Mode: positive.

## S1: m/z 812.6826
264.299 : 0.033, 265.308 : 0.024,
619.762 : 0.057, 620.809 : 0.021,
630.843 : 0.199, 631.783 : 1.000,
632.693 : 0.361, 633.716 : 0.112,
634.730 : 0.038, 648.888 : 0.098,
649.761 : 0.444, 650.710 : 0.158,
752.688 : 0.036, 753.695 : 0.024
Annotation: Tentative composition C48H95NO6P+. Another ion of the same compound would help confirm this. Some main peaks are unassigned, so the spectrum may be mixed. RT 62.9 min.

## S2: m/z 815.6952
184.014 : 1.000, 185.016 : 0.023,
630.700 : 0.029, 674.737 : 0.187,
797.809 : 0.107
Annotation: Tentative composition C47H96N2O6P+. RT 63.0 min.

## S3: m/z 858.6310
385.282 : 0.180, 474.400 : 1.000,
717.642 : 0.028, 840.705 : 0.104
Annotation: The ion is C51H89NO7P+. A better scan would help confirm this. RT 63.0 min.

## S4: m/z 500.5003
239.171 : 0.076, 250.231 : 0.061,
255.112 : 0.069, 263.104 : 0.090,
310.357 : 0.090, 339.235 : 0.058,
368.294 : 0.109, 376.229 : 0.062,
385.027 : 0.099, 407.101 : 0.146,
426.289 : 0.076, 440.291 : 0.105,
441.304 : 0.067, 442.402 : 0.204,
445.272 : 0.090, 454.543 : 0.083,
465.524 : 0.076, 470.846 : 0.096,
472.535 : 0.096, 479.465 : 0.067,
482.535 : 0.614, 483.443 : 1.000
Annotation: Tentative composition C31H66NO3+. A better scan would help confirm this. RT 62.9 min.

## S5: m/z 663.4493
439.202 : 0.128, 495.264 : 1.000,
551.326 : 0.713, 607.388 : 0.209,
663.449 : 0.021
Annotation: [M+H]+ of C42H63O4P; probably Tris(2,4-di-tert-butylphenyl)phosphate, CC(C)(C)c1ccc(OP(=O)(Oc2ccc(C(C)(C)C)cc2C(C)(C)C)Oc2ccc(C(C)(C)C)cc2C(C)(C)C)c(C(C)(C)C)c1 or a near isomer. Likely class: Organic phosphoric acids and derivatives. Confidence 0.75. RT 63.2 min.
Peaks: m/z 439.202 C26H32O4P+; m/z 495.264 C30H40O4P+; m/z 551.326 C34H48O4P+; m/z 607.388 C38H56O4P+; m/z 663.449 C42H64O4P+ precursor
Possible structures for C42H63O4P [M+H]+ (probability): Tris(2,4-di-tert-butylphenyl)phosphate, CC(C)(C)c1ccc(OP(=O)(Oc2ccc(C(C)(C)C)cc2C(C)(C)C)Oc2ccc(C(C)(C)C)cc2C(C)(C)C)c(C(C)(C)C)c1: 40%; tris(3,5-ditert-butylphenyl) phosphate, CC(C)(C)c1cc(OP(=O)(Oc2cc(C(C)(C)C)cc(C(C)(C)C)c2)Oc2cc(C(C)(C)C)cc(C(C)(C)C)c2)cc(C(C)(C)C)c1: 4%; not listed: 56%

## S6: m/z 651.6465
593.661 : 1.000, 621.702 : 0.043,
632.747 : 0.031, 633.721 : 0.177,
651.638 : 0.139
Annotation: Likely inorganic or metal-containing ion. Confidence 0.65. RT 62.8 min.

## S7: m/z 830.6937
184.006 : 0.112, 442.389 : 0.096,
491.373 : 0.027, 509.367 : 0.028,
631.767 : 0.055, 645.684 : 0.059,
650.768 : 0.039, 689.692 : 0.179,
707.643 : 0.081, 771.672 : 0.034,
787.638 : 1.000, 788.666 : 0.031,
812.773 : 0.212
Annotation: The ion is C48H97NO7P+. A better scan would help confirm this. RT 62.9 min.

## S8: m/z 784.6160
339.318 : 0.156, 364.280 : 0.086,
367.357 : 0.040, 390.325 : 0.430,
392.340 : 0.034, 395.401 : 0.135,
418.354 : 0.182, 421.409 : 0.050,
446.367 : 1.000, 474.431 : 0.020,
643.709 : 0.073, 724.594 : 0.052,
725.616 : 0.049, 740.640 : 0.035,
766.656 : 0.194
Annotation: The ion is C45H87NO7P+. Likely class: Glycerophospholipids. A better scan would help confirm this. Confidence 0.98. RT 63.1 min.
Peaks: m/z 367.357 C24H47O2+; m/z 725.616 C44H86O5P+

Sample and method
Sample origin: Homo sapiens
MS platform: LTQ Orbitrap Velos
Method: lipidomics, positive mode
Treatment: MERS-CoV expressing RFP infection
Material: Calu-3 2B4 cells
Time: 7 hours
Dataset: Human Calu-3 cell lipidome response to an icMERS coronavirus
